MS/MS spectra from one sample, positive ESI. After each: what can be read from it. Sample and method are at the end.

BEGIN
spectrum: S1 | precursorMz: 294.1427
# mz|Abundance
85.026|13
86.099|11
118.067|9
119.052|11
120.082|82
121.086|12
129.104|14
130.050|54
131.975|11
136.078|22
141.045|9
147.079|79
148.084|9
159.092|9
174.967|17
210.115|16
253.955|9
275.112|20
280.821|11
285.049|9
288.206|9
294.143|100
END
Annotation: C14H20N3O4+; most likely C14H19N3O4 as [M+H]+. No structure assigned. tR 1.3 min.

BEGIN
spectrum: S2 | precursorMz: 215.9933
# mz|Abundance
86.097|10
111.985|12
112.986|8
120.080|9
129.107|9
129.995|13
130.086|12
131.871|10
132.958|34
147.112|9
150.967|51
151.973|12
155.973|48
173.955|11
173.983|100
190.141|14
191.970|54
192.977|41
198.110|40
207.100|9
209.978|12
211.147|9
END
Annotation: Likely inorganic or metal-containing ion. This scan alone may not settle the call. tR 1.3 min.

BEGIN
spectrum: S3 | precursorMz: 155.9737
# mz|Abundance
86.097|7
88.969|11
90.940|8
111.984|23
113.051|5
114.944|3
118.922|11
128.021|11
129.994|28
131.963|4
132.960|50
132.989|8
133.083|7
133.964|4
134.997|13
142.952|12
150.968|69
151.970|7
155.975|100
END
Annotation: Likely inorganic or metal-containing ion. tR 1.3 min.

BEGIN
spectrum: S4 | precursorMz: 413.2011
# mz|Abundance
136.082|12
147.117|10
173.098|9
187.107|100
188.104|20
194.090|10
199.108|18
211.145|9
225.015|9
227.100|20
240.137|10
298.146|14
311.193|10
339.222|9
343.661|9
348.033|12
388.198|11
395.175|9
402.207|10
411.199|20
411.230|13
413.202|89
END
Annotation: C18H29N4O7+; most likely C18H28N4O7 as [M+H]+. No structure assigned. This scan alone may not settle the call. tR 1.3 min.
Chance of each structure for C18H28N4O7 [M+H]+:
- CC(NC(=O)C1CCCN1C(=O)C(CCC(=O)O)NC(=O)C1CCCN1)C(=O)O (in silico), p=18%
- something else, p=82%
Assigned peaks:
- 147.117: C11H15+
- 187.107: C8H15N2O3+
- 199.108: C9H15N2O3+
- 211.145: C11H19N2O2+
- 225.015: C8H5N2O6+
- 227.100: C10H15N2O4+
- 240.137: C16H18NO+
- 413.202: C18H29N4O7+ precursor

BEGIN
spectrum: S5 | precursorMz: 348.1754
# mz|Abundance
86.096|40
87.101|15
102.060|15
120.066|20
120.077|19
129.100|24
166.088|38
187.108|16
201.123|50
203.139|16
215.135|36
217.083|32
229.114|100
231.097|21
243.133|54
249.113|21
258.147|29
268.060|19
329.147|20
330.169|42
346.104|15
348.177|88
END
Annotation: Best ion formula, uncertain: C14H26N3O7+. This scan alone may not settle the call. tR 1.3 min.

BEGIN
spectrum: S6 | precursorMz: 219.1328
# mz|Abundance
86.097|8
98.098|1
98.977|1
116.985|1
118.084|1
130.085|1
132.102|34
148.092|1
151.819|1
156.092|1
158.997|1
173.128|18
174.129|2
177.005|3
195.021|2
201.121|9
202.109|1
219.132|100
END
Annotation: [M+H]+ of C9H18N2O4; a weak lead is Serylleucine, CC(C)CC(NC(=O)C(N)CO)C(=O)O or something close to it. Likely class: Carboxylic acids and derivatives. tR 1.2 min.
Chance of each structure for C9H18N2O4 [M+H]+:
- Serylleucine, CC(C)CC(NC(=O)C(N)CO)C(=O)O, p=68%
- Ser-Ile, CCC(C)C(NC(=O)C(N)CO)C(=O)O, p=5%
- something else, p=27%
Assigned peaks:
- 86.097: C5H12N+
- 132.102: C6H14NO2+ (C3H5NO2 lost)
- 173.128: C8H17N2O2+ (CH2O2 lost)
- 201.121: C9H17N2O3+ (H2O lost)
- 219.132: C9H19N2O4+ precursor

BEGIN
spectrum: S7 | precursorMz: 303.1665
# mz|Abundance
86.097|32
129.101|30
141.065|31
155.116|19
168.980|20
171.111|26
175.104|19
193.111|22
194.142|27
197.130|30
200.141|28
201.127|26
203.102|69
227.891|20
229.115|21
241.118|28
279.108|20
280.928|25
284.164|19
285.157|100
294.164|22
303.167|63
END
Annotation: Tentative formulas, best first: C10H28N2O6P+ (52% of fragment height). Neutral losses: H2O to 285.157. By mass alone: 86.097 C5H12N+. tR 1.3 min.

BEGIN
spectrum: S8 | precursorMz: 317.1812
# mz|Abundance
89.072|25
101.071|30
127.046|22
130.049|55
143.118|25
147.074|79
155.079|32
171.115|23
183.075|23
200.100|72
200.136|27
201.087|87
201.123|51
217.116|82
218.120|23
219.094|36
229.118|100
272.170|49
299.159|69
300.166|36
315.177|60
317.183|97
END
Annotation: C13H25N4O5+; most likely C13H24N4O5 as [M+H]+. No structure assigned. tR 1.2 min.

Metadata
Organism or sample type: Mus musculus
MS platform: maXis
Preparation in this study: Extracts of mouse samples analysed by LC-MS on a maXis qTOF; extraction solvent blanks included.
Model: MUP-uPA
Genotype: wild type
Title: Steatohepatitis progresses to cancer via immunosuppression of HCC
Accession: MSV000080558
